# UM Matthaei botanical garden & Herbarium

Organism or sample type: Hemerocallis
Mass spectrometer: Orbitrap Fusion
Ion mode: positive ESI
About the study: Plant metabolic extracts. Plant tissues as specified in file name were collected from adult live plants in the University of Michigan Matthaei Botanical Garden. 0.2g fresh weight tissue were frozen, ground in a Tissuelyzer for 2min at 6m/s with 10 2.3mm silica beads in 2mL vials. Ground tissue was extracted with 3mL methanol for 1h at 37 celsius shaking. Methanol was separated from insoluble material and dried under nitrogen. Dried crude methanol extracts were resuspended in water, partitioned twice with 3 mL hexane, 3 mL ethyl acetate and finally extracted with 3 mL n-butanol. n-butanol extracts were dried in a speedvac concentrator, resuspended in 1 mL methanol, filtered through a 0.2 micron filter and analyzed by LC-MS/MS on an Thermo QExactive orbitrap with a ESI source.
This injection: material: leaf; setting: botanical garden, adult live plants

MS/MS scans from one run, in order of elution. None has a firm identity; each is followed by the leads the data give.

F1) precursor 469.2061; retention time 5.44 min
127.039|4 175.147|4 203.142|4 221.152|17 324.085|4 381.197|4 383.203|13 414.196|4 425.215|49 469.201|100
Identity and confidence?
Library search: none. No confident formula. Precursor loses CO2 to 425.215. Low-mass fragments fit 127.039 C6H7O3+.

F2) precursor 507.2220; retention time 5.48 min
123.124|1 173.984|1 231.760|2 243.048|3 [C8H12NaO7+] 287.037|13 [C9H12NaO9+] 289.052|5 [C9H14NaO9+] 393.834|2 421.220|2 [C21H34NaO7+ (C3H2O3 lost)] 463.230|16 [C23H36NaO8+ (CO2 lost)] 507.219|100 [precursor]
What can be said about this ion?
C24H36NaO10+; most likely C24H36O10 as [M+Na]+. No structure assigned. Likely class: Prenol lipids. This scan alone may not settle the call.

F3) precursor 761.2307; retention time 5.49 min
207.065|90 [C11H11O4+] 231.065|37 [C13H11O4+] 283.060|70 [C16H11O5+] 395.111|16 409.128|100 [C23H21O7+] 433.131|14 [C25H21O7+] 435.107|87 [C24H19O8+] 437.123|38 [C24H21O8+] 447.105|17 [C25H19O8+] 461.126|19 [C26H21O8+]
Best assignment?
Ion formula probably C36H41O18+.

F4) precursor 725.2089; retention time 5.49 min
255.065|33 [C15H11O4+] 297.075|100 [C17H13O5+] 307.059|11 [C18H11O5+] 419.112|12 [C24H19O7+] 421.127|10 [C24H21O7+] 433.129|28 [C25H21O7+] 461.121|21 [C26H21O8+] 475.138|37 [C27H23O8+] 499.136|19 527.134|13 [C30H23O9+]
What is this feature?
Ion formula probably C36H37O16+.

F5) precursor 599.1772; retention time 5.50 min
207.065|100 [C11H11O4+] 213.054|9 [C13H9O3+] 231.065|43 [C13H11O4+] 283.060|72 [C16H11O5+] 391.116|9 [C23H19O6+] 409.128|52 [C23H21O7+] 433.128|16 [C25H21O7+] 437.121|20 [C24H21O8+] 447.105|24 461.121|26 [C26H21O8+]
Annotation?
Ion formula probably C30H31O13+.

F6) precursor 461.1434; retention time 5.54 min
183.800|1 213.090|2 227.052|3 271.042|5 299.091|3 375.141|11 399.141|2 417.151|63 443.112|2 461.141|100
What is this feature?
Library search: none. Tentative formulas, best first: C21H26NaO10+ 0.33; C21H24F3O8+ 0.13.

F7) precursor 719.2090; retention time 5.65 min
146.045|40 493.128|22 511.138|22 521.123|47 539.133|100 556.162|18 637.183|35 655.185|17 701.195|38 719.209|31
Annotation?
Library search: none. Tentative formulas, best first: C36H35N2O14+ 0.58; C34H36N2NaO14+ 0.41. The first would be C36H34N2O14 as [M+H]+. Assuming C36H35N2O14+: peaks explained: 701.195 C36H33N2O13+, 637.183 C35H29N2O10+, 556.162 C31H26NO9+, 521.123 C31H21O8+, 511.138 C30H23O8+, 493.128 C30H21O7+, 146.045 C5H8NO4+.

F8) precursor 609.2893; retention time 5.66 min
334.884|16 395.166|30 [C18H28NaO8+] 439.157|100 [C19H28NaO10+] 477.231|18 547.288|13 [C28H44NaO9+ (CH2O3 lost)] 555.255|15 565.299|32 [C28H46NaO10+ (CO2 lost)] 573.264|29 591.277|29 [C29H44NaO11+ (H2O lost)] 609.287|88 [precursor]
Which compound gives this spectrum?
Ion formula probably C29H46NaO12+.

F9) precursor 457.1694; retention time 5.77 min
165.091|2 209.115|6 [C10H18NaO3+] 271.042|2 294.083|2 334.866|2 334.901|4 371.168|15 [C16H28NaO8+ (C3H2O3 lost)] 395.169|3 413.178|63 [C18H30NaO9+ (CO2 lost)] 457.168|100 [precursor]
What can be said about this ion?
C19H30NaO11+; most likely C19H30O11 as [M+Na]+. No structure assigned.

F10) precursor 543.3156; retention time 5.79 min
76.071|3 175.098|4 184.239|3 197.796|3 303.101|21 304.109|5 381.261|100 [C20H38NaO5+] 543.314|99 [precursor]
Which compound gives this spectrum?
Ion formula probably C26H48NaO10+.

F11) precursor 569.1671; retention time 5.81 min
216.078|8 307.096|16 [C19H15O4+] 331.094|10 333.111|8 [C21H17O4+] 334.889|18 335.091|10 [C20H15O5+] 349.107|67 [C21H17O5+] 351.123|26 [C21H19O5+] 359.090|33 [C22H15O5+] 377.102|100 [C22H17O6+]
Annotation?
Ion formula probably C29H29O12+.

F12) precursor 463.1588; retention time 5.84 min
82.066|4 82.925|3 215.104|4 [C12H16NaO2+] 236.200|3 334.893|5 336.216|6 364.211|23 377.156|14 [C18H26NaO7+ (C3H2O3 lost)] 419.167|77 [C20H28NaO8+ (CO2 lost)] 463.157|100 [precursor]
What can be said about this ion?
Ion formula probably C21H28NaO10+.

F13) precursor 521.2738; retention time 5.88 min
82.923|3 205.086|3 334.908|10 341.209|32 [C20H30NaO3+] 359.218|100 [C20H32NaO4+] 423.014|3 521.271|66 [precursor]
What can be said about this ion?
Ion formula probably C26H42NaO9+.

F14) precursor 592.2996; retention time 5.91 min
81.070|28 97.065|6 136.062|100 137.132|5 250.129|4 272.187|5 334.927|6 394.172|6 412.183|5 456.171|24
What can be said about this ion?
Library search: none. No confident formula. Low-mass fragments fit 97.065 C6H9O+, 81.070 C6H9+.

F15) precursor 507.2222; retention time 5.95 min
202.106|9 224.163|4 271.041|7 289.053|11 [C9H14NaO9+] 334.902|7 334.941|4 421.220|9 [C21H34NaO7+ (C3H2O3 lost)] 463.229|26 [C23H36NaO8+ (CO2 lost)] 489.211|8 [C24H34NaO9+ (H2O lost)] 507.220|100 [precursor]
What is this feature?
Ion formula probably C24H36NaO10+.
